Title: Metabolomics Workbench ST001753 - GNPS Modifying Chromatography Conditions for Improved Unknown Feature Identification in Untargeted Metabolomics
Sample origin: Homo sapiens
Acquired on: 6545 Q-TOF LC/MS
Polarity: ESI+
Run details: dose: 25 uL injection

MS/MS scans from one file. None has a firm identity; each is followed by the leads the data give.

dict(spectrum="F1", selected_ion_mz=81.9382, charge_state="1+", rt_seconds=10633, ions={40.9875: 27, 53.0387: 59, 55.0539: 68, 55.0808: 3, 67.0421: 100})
No confident formula. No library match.

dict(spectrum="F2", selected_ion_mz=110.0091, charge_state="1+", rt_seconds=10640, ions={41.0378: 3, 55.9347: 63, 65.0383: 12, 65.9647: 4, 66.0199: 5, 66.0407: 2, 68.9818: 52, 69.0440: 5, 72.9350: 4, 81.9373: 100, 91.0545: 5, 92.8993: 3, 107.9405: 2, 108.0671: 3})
Reads as inorganic or metal-containing ion.

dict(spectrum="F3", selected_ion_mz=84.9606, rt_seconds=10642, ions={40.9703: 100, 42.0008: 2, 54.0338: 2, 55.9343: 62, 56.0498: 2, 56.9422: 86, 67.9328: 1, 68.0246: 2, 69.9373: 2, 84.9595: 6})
Reads as inorganic or metal-containing ion.
